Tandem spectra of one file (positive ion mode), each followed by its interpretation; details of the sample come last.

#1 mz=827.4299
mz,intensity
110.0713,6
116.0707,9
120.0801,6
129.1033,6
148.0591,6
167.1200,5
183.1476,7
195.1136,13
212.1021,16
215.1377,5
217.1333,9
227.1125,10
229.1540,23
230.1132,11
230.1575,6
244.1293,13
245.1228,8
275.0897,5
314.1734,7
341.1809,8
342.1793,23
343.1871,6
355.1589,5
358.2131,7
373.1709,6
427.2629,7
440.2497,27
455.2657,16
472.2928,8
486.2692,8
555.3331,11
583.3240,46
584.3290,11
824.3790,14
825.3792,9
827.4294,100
C40H59N8O11+; most likely C40H58N8O11 as [M+H]+. No structure assigned. This scan alone may not settle the call. (p = 0.84). RT = 3.5 min.
Assigned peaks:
827.4294 precursor
217.1333 C13H17N2O+
212.1021 C9H14N3O3+
195.1136 C10H15N2O2+
129.1033 C6H13N2O+
120.0801 C8H10N+
116.0707 C5H10NO2+
110.0713 C5H8N3+

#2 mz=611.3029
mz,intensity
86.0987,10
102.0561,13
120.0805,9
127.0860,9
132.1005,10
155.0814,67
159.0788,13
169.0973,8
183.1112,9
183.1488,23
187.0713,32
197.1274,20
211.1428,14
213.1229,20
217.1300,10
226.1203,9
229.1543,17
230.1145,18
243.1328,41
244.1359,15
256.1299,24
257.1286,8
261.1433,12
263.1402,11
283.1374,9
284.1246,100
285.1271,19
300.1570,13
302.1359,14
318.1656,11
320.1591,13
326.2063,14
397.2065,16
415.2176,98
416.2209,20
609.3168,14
Fragments with one fitting formula: 102.0561 C4H8NO2+. No confident formula. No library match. RT = 3.6 min

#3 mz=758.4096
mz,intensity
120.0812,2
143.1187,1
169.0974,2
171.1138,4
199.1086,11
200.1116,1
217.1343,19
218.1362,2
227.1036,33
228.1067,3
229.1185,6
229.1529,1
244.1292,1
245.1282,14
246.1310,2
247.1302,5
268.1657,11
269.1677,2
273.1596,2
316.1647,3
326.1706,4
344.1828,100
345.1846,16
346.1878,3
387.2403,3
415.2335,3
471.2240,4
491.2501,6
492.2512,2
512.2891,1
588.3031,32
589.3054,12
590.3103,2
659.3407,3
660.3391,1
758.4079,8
C37H56N7O10+; most likely C37H55N7O10 as [M+H]+. No structure assigned. (p = 0.88). RT = 3.7 min.
Possible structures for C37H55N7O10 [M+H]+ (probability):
CC(NC(=O)C(N)C(C)C)C(=O)N1CCCC1C(=O)NC(Cc1ccccc1)C(=O)N1CCCC1C(=O)NC(CCC(=O)O)C(=O)NC(C(=O)O)C(C)C (in silico), p=22%
none of these, p=78%
Assigned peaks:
758.4079 precursor
268.1657 C13H22N3O3+
245.1282 C14H17N2O2+
217.1343 C13H17N2O+
199.1086 C9H15N2O3+

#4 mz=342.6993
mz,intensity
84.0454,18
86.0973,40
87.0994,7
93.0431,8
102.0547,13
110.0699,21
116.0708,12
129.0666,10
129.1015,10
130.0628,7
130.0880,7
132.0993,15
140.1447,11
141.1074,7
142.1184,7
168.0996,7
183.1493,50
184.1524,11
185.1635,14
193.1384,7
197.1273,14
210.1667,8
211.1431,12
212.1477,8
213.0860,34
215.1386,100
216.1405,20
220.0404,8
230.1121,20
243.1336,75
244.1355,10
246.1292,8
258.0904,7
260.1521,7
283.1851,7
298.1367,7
Fragments with one fitting formula: 140.1447 C9H18N+, 130.0880 C6H12NO2+, 116.0708 C5H10NO2+, 102.0547 C4H8NO2+, 86.0973 C5H12N+, 84.0454 C4H6NO+. No confident formula. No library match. RT = 3.3 min

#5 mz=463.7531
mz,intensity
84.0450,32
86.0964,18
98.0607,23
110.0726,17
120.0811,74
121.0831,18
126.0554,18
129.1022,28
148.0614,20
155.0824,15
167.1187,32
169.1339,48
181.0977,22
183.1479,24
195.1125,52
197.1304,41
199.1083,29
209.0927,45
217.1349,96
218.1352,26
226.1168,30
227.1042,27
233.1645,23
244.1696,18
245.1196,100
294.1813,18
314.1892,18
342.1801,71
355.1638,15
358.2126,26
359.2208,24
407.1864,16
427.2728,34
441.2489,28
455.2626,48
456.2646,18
Fragments with one fitting formula: 86.0964 C5H12N+, 84.0450 C4H6NO+. No confident formula. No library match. RT = 3.7 min

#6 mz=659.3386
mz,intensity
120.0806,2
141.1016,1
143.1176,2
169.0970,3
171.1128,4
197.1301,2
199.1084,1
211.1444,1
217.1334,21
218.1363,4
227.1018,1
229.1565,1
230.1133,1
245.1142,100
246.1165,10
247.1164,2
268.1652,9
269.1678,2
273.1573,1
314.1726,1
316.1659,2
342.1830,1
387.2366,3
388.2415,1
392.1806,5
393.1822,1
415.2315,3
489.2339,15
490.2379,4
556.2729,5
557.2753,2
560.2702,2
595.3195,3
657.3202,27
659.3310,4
[M+H]+ of C32H46N6O9; probably CC(NC(=O)C(N)C(C)C)C(=O)N1CCCC1C(=O)NC(Cc1ccccc1)C(=O)N1CCCC1C(=O)NC(CCC(=O)O)C(=O)O or a near isomer. Likely class: Carboxylic acids and derivatives. (p = 0.79). RT = 3.3 min.
Possible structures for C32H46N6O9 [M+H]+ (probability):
CC(NC(=O)C(N)C(C)C)C(=O)N1CCCC1C(=O)NC(Cc1ccccc1)C(=O)N1CCCC1C(=O)NC(CCC(=O)O)C(=O)O, p=79%
none of these, p=21%
Assigned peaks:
556.2729 C28H38N5O7+ (loss of C4H9NO2)
268.1652 C13H22N3O3+
217.1334 C13H17N2O+

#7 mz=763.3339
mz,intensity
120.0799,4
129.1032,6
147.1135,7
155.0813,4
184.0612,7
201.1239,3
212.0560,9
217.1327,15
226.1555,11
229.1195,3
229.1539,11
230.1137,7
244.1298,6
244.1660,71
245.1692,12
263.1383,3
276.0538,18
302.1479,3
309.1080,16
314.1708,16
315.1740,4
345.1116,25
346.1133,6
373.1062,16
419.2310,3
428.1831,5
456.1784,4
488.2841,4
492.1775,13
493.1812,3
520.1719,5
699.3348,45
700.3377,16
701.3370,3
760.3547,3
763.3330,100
Tentative composition C35H51N6O11S+. (p = 0.59). RT = 3.2 min.
Assigned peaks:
763.3330 precursor
244.1660 C11H22N3O3+
244.1298 C10H18N3O4+
230.1137 C9H16N3O4+
229.1539 C11H21N2O3+
226.1555 C11H20N3O2+
217.1327 C13H17N2O+
201.1239 C9H17N2O3+
155.0813 C7H11N2O2+
147.1135 C6H15N2O2+
129.1032 C6H13N2O+
120.0799 C8H10N+

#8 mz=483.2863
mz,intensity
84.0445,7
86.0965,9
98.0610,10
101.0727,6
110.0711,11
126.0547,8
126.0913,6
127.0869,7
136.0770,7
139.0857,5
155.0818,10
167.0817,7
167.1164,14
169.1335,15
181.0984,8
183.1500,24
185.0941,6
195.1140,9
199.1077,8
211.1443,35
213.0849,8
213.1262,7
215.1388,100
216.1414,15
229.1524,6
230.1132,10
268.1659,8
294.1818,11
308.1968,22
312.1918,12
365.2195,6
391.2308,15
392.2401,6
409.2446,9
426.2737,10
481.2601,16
Fragments with one fitting formula: 101.0727 C4H9N2O+, 86.0965 C5H12N+. Candidate ion formulas, none certain: C28H39N2O5+ 0.21. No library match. RT = 3.6 min

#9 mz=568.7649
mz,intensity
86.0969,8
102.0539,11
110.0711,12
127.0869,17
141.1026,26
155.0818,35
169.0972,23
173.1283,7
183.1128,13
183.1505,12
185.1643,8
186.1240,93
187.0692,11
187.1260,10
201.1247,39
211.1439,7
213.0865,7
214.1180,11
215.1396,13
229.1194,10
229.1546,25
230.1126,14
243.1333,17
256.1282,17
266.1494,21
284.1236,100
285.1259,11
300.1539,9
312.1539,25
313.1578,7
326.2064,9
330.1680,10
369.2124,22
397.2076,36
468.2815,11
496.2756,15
Fragments with one fitting formula: 102.0539 C4H8NO2+, 86.0969 C5H12N+. No confident formula. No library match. RT = 3.6 min

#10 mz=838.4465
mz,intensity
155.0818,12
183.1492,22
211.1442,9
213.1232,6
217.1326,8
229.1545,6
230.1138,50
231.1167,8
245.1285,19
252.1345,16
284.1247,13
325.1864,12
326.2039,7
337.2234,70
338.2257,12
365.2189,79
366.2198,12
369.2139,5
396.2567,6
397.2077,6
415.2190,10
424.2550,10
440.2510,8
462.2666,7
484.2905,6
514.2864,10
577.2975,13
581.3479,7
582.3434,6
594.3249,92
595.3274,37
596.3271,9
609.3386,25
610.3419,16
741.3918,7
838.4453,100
[M+H]+ of C41H59N9O10; a weak lead is CCC(C)C(NC(=O)C1CCCN1C(=O)CNC(=O)C1CCCN1C(=O)C(Cc1ccccc1)NC(=O)C1CCCN1)C(=O)N1CCCC1C(=O)NC(CC(N)=O)C(=O)O or something close to it. Likely class: Peptidomimetics. (p = 0.51). RT = 3.5 min.
Possible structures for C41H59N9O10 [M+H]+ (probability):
CCC(C)C(NC(=O)C1CCCN1C(=O)CNC(=O)C1CCCN1C(=O)C(Cc1ccccc1)NC(=O)C1CCCN1)C(=O)N1CCCC1C(=O)NC(CC(N)=O)C(=O)O, p=51%
CC(C)CC(NC(=O)C1CCCN1C(=O)CNC(=O)C1CCCN1C(=O)C(Cc1ccccc1)NC(=O)C1CCCN1)C(=O)N1CCCC1C(=O)NC(CC(N)=O)C(=O)O (in silico), p=5%
none of these, p=44%
Assigned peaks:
838.4453 precursor
741.3918 C36H53N8O9+ (loss of C5H7NO)
217.1326 C13H17N2O+
211.1442 C11H19N2O2+
183.1492 C10H19N2O+
155.0818 C7H11N2O2+

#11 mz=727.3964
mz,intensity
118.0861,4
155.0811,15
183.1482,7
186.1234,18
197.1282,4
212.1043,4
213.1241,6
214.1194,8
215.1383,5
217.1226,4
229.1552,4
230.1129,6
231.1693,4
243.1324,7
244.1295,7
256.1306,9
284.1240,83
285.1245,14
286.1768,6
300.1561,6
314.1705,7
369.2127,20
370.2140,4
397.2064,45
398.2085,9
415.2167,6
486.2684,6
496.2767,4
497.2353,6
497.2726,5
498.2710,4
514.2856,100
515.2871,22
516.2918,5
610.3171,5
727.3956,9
Tentative composition C32H55N8O11+. (p = 0.88). RT = 3.3 min.
Assigned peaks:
727.3956 precursor
229.1552 C11H21N2O3+
214.1194 C9H16N3O3+
213.1241 C10H17N2O3+
186.1234 C8H16N3O2+
183.1482 C10H19N2O+
155.0811 C7H11N2O2+
118.0861 C5H12NO2+

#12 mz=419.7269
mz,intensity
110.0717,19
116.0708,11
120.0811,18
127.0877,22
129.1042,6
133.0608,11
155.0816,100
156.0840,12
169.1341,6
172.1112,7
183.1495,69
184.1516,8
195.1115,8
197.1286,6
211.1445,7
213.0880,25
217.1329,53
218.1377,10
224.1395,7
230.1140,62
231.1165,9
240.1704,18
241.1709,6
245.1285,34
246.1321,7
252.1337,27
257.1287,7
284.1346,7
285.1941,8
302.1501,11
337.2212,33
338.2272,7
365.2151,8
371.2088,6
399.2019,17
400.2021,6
Fragments with one fitting formula: 129.1042 C6H13N2O+, 116.0708 C5H10NO2+. No confident formula. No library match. RT = 3.5 min

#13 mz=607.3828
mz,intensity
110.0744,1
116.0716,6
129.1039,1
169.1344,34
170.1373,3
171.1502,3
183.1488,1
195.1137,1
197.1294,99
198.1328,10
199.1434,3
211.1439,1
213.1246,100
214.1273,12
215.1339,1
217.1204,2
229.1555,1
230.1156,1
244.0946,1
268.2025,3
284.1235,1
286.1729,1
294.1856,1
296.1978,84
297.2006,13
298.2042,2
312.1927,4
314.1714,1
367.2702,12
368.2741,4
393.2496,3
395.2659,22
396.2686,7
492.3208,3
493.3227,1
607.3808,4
[M+H]+ of C30H50N6O7; a weak lead is CC(C)C(NC(=O)C1CCCN1)C(=O)NC(C(=O)NC(C(=O)N1CCCC1C(=O)N1CCCC1C(=O)O)C(C)C)C(C)C or something close to it. Likely class: Polypeptides. (p = 0.65). RT = 3.2 min.
Possible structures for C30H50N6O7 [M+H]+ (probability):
CC(C)C(NC(=O)C1CCCN1)C(=O)NC(C(=O)NC(C(=O)N1CCCC1C(=O)N1CCCC1C(=O)O)C(C)C)C(C)C, p=65%
CC(C)C(N)C(=O)N1CCCC1C(=O)NC(C(=O)NC(C(=O)N1CCCC1C(=O)N1CCCC1C(=O)O)C(C)C)C(C)C (in silico), p=4%
none of these, p=31%
Assigned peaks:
607.3808 precursor
213.1246 C10H17N2O3+
197.1294 C10H17N2O2+
169.1344 C9H17N2O+
116.0716 C5H10NO2+

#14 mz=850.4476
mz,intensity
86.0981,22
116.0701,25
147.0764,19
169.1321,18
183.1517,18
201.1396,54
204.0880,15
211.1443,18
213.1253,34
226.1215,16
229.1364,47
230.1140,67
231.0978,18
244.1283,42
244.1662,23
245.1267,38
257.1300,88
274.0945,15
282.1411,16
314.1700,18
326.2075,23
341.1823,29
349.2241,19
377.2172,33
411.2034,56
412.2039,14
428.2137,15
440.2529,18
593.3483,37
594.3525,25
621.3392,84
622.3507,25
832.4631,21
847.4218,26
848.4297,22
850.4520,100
Fragments with one fitting formula: 116.0701 C5H10NO2+, 86.0981 C5H12N+. No confident formula. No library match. RT = 3.7 min

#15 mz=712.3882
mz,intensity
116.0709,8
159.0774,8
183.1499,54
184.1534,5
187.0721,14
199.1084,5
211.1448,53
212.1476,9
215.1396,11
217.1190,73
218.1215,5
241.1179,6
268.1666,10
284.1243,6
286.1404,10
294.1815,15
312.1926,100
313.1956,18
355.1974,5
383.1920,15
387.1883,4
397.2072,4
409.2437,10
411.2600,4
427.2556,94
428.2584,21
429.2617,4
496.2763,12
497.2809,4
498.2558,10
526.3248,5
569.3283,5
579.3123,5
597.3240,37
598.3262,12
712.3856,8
Tentative composition C32H54N7O11+. (p = 0.59). RT = 3.2 min.
Assigned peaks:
712.3856 precursor
294.1815 C15H24N3O3+
268.1666 C13H22N3O3+
215.1396 C10H19N2O3+
211.1448 C11H19N2O2+
199.1084 C9H15N2O3+
183.1499 C10H19N2O+
159.0774 C6H11N2O3+
116.0709 C5H10NO2+

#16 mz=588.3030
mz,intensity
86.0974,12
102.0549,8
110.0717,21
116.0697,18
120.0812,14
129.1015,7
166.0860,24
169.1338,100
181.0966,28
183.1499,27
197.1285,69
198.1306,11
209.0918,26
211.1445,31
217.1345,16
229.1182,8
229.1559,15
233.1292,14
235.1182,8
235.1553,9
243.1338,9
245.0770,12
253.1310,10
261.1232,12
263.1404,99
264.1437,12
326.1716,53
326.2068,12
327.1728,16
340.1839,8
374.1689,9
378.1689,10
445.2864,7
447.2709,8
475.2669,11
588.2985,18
[M+H]+ of C29H41N5O8; a weak lead is CC(C)C(NC(=O)C1CCCN1)C(=O)NC(CCC(=O)O)C(=O)N1CCCC1C(=O)NC(Cc1ccccc1)C(=O)O or something close to it. (p = 0.51). RT = 3.4 min.
Possible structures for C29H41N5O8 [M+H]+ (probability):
CC(C)C(NC(=O)C1CCCN1)C(=O)NC(CCC(=O)O)C(=O)N1CCCC1C(=O)NC(Cc1ccccc1)C(=O)O, p=38%
CC(C)C(N)C(=O)N1CCCC1C(=O)NC(CCC(=O)O)C(=O)N1CCCC1C(=O)NC(Cc1ccccc1)C(=O)O (in silico), p=4%
none of these, p=58%
Assigned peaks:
588.2985 precursor
261.1232 C14H17N2O3+
245.0770 C9H13N2O6+
243.1338 C11H19N2O4+
233.1292 C13H17N2O2+
229.1559 C11H21N2O3+
229.1182 C10H17N2O4+
217.1345 C13H17N2O+
211.1445 C11H19N2O2+
209.0918 C10H13N2O3+
197.1285 C10H17N2O2+
183.1499 C10H19N2O+
181.0966 C9H13N2O2+
169.1338 C9H17N2O+
166.0860 C9H12NO2+
129.1015 C6H13N2O+
120.0812 C8H10N+
116.0697 C5H10NO2+
110.0717 C5H8N3+
102.0549 C4H8NO2+
86.0974 C5H12N+

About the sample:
Source given for the study: environmental samples
Acquired on: maXis
Preparation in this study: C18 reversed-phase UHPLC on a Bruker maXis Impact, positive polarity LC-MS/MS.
Setting: cave
Material: bacterial isolate
Title: Cave Bacteria Metabolic Profiling
